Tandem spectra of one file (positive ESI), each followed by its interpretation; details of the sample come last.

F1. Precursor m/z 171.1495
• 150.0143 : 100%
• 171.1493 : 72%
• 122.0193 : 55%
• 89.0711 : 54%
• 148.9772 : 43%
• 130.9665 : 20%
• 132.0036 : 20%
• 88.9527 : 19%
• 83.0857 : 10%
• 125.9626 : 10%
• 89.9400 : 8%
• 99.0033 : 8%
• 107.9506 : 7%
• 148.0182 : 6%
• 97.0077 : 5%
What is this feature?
Tentative composition C9H19N2O+. Another ion of the same compound would help confirm this. Much of the strong signal is not assigned to this ion. RT 147 s.

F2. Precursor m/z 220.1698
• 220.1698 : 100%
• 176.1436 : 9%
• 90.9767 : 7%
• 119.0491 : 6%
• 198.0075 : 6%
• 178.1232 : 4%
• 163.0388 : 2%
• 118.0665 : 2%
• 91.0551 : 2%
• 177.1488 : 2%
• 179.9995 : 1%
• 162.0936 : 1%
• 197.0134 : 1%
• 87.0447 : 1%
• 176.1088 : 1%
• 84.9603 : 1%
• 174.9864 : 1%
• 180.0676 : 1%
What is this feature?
Ion C14H22NO+, likely [M+H]+ of C14H21NO; structure open. RT 157 s.

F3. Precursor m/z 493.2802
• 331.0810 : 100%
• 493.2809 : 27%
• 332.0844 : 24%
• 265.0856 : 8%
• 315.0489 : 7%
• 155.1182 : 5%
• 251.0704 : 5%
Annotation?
Tentative composition C28H37N4O4+. Much of the strong signal is not assigned to this ion. RT 158 s.

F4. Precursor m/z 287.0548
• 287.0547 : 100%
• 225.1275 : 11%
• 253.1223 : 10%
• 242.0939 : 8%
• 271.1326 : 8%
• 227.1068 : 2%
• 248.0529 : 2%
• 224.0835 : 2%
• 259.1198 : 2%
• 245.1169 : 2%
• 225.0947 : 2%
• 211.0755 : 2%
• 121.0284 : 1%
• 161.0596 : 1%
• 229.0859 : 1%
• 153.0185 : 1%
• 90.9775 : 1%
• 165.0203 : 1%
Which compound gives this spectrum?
Tentative composition C15H11O6+. This scan alone may not settle the call. RT 158 s.

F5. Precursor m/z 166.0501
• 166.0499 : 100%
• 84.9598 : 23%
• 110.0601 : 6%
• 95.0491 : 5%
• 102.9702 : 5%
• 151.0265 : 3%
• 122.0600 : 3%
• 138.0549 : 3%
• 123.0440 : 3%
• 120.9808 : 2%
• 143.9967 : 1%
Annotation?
Reads as calcium adduct ion (CaC2H12N3O3+). RT 162 s.

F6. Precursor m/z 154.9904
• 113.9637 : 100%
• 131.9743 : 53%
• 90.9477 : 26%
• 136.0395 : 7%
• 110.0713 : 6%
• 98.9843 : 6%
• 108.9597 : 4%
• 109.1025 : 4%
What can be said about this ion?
Likely inorganic or metal-containing ion. RT 163 s.

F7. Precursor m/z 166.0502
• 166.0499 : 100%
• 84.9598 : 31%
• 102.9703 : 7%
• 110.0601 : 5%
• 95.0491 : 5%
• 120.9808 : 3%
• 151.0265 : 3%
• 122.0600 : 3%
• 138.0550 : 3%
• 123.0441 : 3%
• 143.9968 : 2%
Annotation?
Reads as calcium adduct ion (CaC2H12N3O3+). RT 167 s.

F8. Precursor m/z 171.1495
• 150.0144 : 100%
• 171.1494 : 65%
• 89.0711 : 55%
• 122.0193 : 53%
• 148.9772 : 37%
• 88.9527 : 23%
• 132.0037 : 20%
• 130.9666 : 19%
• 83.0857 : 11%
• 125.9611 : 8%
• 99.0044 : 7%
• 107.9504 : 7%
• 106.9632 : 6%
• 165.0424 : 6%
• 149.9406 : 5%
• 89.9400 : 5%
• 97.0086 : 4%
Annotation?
Tentative composition C9H19N2O+. The call may need more than this one scan. Much of the strong signal is not assigned to this ion. RT 167 s.

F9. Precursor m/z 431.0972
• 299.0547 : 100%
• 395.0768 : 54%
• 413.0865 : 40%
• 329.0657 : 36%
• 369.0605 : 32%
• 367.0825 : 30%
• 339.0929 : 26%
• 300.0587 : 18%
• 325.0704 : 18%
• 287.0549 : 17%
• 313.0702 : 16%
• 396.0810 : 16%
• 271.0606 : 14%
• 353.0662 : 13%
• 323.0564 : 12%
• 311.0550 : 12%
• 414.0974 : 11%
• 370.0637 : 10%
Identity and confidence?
Ion C21H19O10+, likely [M+H]+ of C21H18O10; structure open. RT 168 s.
Peaks: 271.0606 C15H11O5+ | 287.0549 C15H11O6+ | 299.0547 C16H11O6+ | 311.0550 C17H11O6+ | 313.0702 C17H13O6+ | 323.0564 C18H11O6+ | 325.0704 C18H13O6+ | 329.0657 C17H13O7+ | 353.0662 C19H13O7+ loss of C2H6O3 | 367.0825 C20H15O7+ loss of CH2O2 + H2O | 369.0605 C19H13O8+ loss of C2H6O2 | 395.0768 C21H15O8+ loss of 2 H2O | 413.0865 C21H17O9+ loss of H2O
Possible structures for C21H18O10 [M+H]+ (probability): Derhamnosylmaysin, CC1OC(c2c(O)cc3oc(-c4ccc(O)c(O)c4)cc(=O)c3c2O)C(O)C(O)C1=O 0.12 | not listed 0.88

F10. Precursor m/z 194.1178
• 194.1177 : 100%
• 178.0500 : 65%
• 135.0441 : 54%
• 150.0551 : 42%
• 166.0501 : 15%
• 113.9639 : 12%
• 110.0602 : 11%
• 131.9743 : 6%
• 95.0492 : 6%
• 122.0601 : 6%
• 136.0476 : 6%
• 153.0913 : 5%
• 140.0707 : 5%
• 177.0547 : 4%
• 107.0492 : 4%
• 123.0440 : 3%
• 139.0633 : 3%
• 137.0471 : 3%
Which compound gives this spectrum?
Ion C11H16NO2+, likely [M+H]+ of C11H15NO2; structure open. RT 169 s.
Peaks: 95.0492 C6H7O+ loss of C5H9NO | 107.0492 C7H7O+ loss of C4H9NO | 110.0602 C6H8NO+ loss of C5H8O | 122.0601 C7H8NO+ loss of C4H8O | 123.0440 C7H7O2+ loss of C4H9N | 135.0441 C8H7O2+ loss of C3H9N | 140.0707 C7H10NO2+ loss of C4H6 | 150.0551 C8H8NO2+ loss of C3H8 | 153.0913 C9H13O2+ loss of C2H3N | 194.1177 C11H16NO2+ precursor

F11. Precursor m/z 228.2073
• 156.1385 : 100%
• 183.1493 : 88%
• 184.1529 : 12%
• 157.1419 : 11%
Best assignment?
Tentative composition C12H26N3O+. This scan alone may not settle the call. RT 172 s.
Peaks: 156.1385 C9H18NO+ loss of C3H8N2 | 183.1493 C10H19N2O+ loss of C2H7N

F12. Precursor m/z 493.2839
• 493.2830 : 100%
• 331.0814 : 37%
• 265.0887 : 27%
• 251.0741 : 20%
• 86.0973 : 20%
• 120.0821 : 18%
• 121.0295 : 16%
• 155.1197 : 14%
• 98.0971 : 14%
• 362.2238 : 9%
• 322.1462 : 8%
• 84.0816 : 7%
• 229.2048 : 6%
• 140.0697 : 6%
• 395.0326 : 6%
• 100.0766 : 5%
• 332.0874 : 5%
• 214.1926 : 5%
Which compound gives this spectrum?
Tentative composition C28H37N4O4+. This scan alone may not settle the call. RT 176 s.
Peaks: 84.0816 C5H10N+ | 86.0973 C5H12N+ | 98.0971 C6H12N+ | 100.0766 C5H10NO+ | 265.0887 C20H11N+• | 362.2238 C23H28N3O+ | 493.2830 C28H37N4O4+ precursor
Possible structures for C28H36N4O4 [M+H]+ (probability): O=C1C2c3cc(ccc3OC2c2ccc(O)cc2)C2CC(O)=NCCCN1CCCCNCCCN2 0.20 | O=C1CC2NCCCCNCCCN(CCCN1)C(=O)C1c3cc2ccc3OC1c1ccc(O)cc1 0.04 | O=C1CC2NCCCNCCCCN(CCCN1)C(=O)C=Cc1ccc(O)c(c1)Oc1ccc2cc1 0.04 | O=C1CC2NCCCNCCCCN(CCCN1)C(=O)C1c3c(cccc32)OC1c1ccc(O)cc1 0.03 | not listed 0.69

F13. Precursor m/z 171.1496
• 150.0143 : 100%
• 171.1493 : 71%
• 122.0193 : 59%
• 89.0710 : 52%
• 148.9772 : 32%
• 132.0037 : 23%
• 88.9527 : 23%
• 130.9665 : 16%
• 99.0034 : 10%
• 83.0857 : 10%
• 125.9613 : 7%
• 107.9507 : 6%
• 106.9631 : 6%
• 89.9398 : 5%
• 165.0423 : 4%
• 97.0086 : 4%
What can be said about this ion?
Tentative composition C9H19N2O+. The call may need more than this one scan. Much of the strong signal is not assigned to this ion. RT 178 s.

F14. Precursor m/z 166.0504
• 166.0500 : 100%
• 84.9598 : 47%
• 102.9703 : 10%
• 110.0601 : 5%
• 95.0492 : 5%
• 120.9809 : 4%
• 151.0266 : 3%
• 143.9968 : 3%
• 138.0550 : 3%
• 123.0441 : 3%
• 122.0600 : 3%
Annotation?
Reads as calcium adduct ion (CaC2H12N3O3+). RT 179 s.

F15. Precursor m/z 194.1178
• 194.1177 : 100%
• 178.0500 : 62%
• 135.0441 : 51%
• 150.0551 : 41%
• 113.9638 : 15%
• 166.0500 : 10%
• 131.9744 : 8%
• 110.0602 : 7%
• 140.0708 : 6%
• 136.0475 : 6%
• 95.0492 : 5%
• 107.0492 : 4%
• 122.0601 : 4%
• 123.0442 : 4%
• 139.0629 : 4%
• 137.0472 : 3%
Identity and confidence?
Ion C11H16NO2+, likely [M+H]+ of C11H15NO2; structure open. RT 182 s.
Peaks: 95.0492 C6H7O+ loss of C5H9NO | 107.0492 C7H7O+ loss of C4H9NO | 110.0602 C6H8NO+ loss of C5H8O | 122.0601 C7H8NO+ loss of C4H8O | 123.0442 C7H7O2+ loss of C4H9N | 135.0441 C8H7O2+ loss of C3H9N | 140.0708 C7H10NO2+ loss of C4H6 | 150.0551 C8H8NO2+ loss of C3H8 | 194.1177 C11H16NO2+ precursor

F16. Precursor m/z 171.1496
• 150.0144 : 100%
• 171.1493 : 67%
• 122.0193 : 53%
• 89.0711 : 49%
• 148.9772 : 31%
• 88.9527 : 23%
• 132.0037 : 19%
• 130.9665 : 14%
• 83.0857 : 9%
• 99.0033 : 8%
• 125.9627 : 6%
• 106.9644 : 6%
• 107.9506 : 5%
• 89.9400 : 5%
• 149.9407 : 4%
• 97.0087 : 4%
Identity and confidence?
Tentative composition C9H19N2O+. The call may need more than this one scan. Much of the strong signal is not assigned to this ion. RT 183 s.

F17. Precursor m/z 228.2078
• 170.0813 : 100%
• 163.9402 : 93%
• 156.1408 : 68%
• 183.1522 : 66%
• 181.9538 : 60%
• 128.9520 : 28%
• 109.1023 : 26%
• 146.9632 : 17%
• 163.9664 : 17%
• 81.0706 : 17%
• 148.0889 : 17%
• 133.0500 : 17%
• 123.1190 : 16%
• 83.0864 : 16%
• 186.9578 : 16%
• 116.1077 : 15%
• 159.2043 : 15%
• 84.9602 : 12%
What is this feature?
Tentative composition C12H26N3O+. This scan alone may not settle the call. RT 183 s.

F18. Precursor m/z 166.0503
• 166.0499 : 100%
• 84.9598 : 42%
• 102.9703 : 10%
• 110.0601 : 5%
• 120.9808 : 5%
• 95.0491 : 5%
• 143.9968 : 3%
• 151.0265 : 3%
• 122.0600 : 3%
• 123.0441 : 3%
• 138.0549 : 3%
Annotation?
Reads as calcium adduct ion (CaC2H12N3O3+). RT 185 s.

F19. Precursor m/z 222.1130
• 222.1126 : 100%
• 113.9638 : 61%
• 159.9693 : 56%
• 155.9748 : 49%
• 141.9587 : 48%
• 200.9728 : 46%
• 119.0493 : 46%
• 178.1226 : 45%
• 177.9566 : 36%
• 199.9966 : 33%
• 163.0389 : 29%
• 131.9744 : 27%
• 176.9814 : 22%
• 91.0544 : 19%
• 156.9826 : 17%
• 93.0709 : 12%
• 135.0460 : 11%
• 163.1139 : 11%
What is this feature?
Ion formula C12H16NO3+; adduct and structure open. This scan alone may not settle the call. Much of the strong signal is not assigned to this ion. RT 186 s.

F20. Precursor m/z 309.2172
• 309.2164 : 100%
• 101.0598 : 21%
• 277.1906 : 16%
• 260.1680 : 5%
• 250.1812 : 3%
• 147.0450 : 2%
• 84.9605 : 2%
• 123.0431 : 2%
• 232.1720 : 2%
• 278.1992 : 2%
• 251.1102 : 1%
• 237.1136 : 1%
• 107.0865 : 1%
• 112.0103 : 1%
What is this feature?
Tentative composition C17H29N2O3+. This scan alone may not settle the call. RT 186 s.
Peaks: 101.0598 C5H9O2+ | 107.0865 C8H11+ | 123.0431 C7H7O2+ | 147.0450 C9H7O2+ | 250.1812 C15H24NO2+ loss of C2H5NO | 277.1906 C16H25N2O2+ loss of CH4O | 309.2164 C17H29N2O3+ precursor

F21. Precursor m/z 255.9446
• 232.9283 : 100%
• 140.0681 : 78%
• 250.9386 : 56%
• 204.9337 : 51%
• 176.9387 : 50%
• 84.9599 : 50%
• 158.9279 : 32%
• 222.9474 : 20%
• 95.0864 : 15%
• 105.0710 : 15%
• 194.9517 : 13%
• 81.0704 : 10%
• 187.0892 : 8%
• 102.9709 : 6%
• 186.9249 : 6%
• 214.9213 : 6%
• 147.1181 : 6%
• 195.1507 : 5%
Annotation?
Likely inorganic or metal-containing ion. RT 187 s.

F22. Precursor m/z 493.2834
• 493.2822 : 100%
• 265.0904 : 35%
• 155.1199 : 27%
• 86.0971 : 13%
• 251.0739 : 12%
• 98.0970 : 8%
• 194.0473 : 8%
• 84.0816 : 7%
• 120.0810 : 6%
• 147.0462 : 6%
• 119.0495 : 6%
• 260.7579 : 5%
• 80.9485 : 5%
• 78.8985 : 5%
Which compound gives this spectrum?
Tentative composition C28H37N4O4+. This scan alone may not settle the call. RT 187 s.

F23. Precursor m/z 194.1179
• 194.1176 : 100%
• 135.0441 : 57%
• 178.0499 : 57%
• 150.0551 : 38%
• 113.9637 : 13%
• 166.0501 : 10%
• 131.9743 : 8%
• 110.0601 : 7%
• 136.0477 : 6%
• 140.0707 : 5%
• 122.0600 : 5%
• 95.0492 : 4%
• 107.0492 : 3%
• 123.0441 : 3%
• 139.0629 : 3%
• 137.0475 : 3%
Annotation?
Ion C11H16NO2+, likely [M+H]+ of C11H15NO2; structure open. RT 188 s.
Peaks: 95.0492 C6H7O+ loss of C5H9NO | 107.0492 C7H7O+ loss of C4H9NO | 110.0601 C6H8NO+ loss of C5H8O | 122.0600 C7H8NO+ loss of C4H8O | 123.0441 C7H7O2+ loss of C4H9N | 135.0441 C8H7O2+ loss of C3H9N | 140.0707 C7H10NO2+ loss of C4H6 | 150.0551 C8H8NO2+ loss of C3H8 | 194.1176 C11H16NO2+ precursor

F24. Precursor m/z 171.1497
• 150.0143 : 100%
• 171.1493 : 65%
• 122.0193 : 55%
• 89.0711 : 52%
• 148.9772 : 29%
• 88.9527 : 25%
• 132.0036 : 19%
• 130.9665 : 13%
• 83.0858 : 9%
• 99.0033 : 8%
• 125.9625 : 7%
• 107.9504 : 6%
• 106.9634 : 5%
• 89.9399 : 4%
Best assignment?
Tentative composition C9H19N2O+. The call may need more than this one scan. Much of the strong signal is not assigned to this ion. RT 189 s.

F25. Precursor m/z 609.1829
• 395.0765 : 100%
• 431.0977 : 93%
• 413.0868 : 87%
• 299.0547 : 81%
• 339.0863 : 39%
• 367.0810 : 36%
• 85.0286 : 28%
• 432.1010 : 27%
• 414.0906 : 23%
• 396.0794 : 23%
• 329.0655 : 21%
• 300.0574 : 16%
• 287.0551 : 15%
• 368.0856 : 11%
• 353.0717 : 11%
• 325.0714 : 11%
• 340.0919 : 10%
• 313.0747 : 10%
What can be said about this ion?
Ion C28H33O15+, likely [M+H]+ of C28H32O15; structure open. RT 191 s.
Peaks: 85.0286 C4H5O2+ | 287.0551 C15H11O6+ | 299.0547 C16H11O6+ | 325.0714 C18H13O6+ | 329.0655 C17H13O7+ | 339.0863 C19H15O6+ | 353.0717 C12H17O12+ | 367.0810 C20H15O7+ | 413.0868 C21H17O9+ | 431.0977 C21H19O10+

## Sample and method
Sample origin: Zea mays with Bacillus subtilis
Instrument: Q-Exactive
Preparation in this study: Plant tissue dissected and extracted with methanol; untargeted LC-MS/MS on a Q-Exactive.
Extract: methanol
Treatment: Bacillus subtilis inoculation
Material: corn plant tissue
Study: Corn-Bacillus Interaction V
